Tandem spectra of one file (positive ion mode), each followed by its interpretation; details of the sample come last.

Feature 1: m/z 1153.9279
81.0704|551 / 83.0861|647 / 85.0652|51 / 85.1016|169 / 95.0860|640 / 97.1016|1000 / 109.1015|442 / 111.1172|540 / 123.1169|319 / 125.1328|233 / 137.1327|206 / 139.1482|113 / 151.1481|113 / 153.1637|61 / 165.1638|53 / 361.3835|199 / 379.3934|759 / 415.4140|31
Ion formula probably C64H129O16+. Confidence 0.54. Eluted at 738 s.
Candidates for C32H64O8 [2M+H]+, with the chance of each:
CC(O)CCCCCCCCCCCCCCCCCCCCCC(O)CCOC1OC(CO)C(O)C(O)C1O 0.30
not listed 0.70
Assigned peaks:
81.0704 C6H9+
83.0861 C6H11+
85.0652 C5H9O+
85.1016 C6H13+
95.0860 C7H11+
97.1016 C7H13+
109.1015 C8H13+
111.1172 C8H15+
123.1169 C9H15+
125.1328 C9H17+
137.1327 C10H17+
139.1482 C10H19+
151.1481 C11H19+
153.1637 C11H21+
165.1638 C12H21+
361.3835 C26H49+

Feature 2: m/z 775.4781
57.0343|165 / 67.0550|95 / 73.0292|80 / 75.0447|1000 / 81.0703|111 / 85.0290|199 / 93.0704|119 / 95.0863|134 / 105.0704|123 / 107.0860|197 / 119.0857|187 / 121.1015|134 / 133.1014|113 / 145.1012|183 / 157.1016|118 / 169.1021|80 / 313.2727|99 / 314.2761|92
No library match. No confident formula. Small ions: 169.1021 C13H13+, 157.1016 C12H13+, 145.1012 C11H13+, 133.1014 C10H13+, 121.1015 C9H13+, 119.0857 C9H11+, 107.0860 C8H11+, 105.0704 C8H9+, 95.0863 C7H11+, 93.0704 C7H9+, 85.0290 C4H5O2+, 81.0703 C6H9+, 75.0447 C3H7O2+. Eluted at 750 s.

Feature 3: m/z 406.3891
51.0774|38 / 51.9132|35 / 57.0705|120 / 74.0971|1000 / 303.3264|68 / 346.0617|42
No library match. No confident formula. Small ions: 74.0971 C4H12N+, 57.0705 C4H9+. Eluted at 743 s.

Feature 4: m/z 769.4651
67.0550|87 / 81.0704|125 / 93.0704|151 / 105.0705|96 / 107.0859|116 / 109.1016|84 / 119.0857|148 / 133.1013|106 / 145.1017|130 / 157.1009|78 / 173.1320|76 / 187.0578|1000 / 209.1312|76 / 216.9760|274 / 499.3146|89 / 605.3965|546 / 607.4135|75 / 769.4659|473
Likely formula C46H66O8 ([M+Na]+, ion C46H66NaO8+). Confidence 0.85. Eluted at 749 s.
Assigned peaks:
67.0550 C5H7+
81.0704 C6H9+
93.0704 C7H9+
105.0705 C8H9+
107.0859 C8H11+
109.1016 C8H13+
119.0857 C9H11+
133.1013 C10H13+
145.1017 C11H13+
157.1009 C12H13+
173.1320 C13H17+
187.0578 C6H12NaO5+
607.4135 C40H56NaO3+
769.4659 precursor

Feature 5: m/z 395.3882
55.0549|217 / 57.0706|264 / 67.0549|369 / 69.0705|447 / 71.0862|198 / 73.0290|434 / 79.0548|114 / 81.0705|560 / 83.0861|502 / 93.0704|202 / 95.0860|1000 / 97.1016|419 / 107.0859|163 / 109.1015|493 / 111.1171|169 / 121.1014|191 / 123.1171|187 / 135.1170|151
Tentatively the lipid FA 26:1 (C26H50O2, [M+H]+). Confidence 0.69. Eluted at 744 s.
Assigned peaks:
55.0549 C4H7+
57.0706 C4H9+
67.0549 C5H7+
69.0705 C5H9+
71.0862 C5H11+
73.0290 C3H5O2+
79.0548 C6H7+
81.0705 C6H9+
83.0861 C6H11+
93.0704 C7H9+
95.0860 C7H11+
97.1016 C7H13+
107.0859 C8H11+
109.1015 C8H13+
111.1171 C8H15+
121.1014 C9H13+
123.1171 C9H15+
135.1170 C10H15+

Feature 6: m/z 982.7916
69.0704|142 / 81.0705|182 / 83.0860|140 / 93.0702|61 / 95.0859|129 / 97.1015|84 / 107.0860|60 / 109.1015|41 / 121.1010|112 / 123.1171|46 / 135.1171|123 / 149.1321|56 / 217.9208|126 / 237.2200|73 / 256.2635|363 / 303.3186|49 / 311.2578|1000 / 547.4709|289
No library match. No confident formula. Small ions: 135.1171 C10H15+, 107.0860 C8H11+, 97.1015 C7H13+, 95.0859 C7H11+, 93.0702 C7H9+, 83.0860 C6H11+, 81.0705 C6H9+, 69.0704 C5H9+. Eluted at 749 s.

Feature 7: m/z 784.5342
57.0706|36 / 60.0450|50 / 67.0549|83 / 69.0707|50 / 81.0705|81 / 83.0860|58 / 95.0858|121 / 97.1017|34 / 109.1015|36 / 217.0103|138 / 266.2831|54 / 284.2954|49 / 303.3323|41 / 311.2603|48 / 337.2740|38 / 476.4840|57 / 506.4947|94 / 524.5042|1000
Tentatively the lipid PI-Cer 33:0;O3 (C39H78NO12P, [M+H]+). Confidence 0.69. Eluted at 734 s.
Assigned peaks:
60.0450 C2H6NO+
67.0549 C5H7+
69.0707 C5H9+
81.0705 C6H9+
83.0860 C6H11+
95.0858 C7H11+
284.2954 C18H38NO+
476.4840 C32H62NO+
506.4947 C33H64NO2+
524.5042 C33H66NO3+

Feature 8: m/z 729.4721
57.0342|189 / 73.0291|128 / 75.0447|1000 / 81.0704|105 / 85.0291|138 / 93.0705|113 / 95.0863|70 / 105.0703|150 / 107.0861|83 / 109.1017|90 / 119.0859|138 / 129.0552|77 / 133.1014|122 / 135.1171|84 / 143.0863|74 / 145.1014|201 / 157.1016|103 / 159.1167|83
Ion formula probably C46H65O7+. Confidence 0.81. Eluted at 747 s.
Assigned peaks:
57.0342 C3H5O+
73.0291 C3H5O2+
75.0447 C3H7O2+
81.0704 C6H9+
85.0291 C4H5O2+
93.0705 C7H9+
95.0863 C7H11+
105.0703 C8H9+
107.0861 C8H11+
109.1017 C8H13+
119.0859 C9H11+
129.0552 C6H9O3+
133.1014 C10H13+
135.1171 C10H15+
143.0863 C11H11+
145.1014 C11H13+
157.1016 C12H13+
159.1167 C12H15+

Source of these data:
Organism: Nostoc punctiforme PCC 73102
Instrument: Q Exactive HF
Setting: shaking flask culture
Material: cell pellet
Extract: 80% methanol
Dataset: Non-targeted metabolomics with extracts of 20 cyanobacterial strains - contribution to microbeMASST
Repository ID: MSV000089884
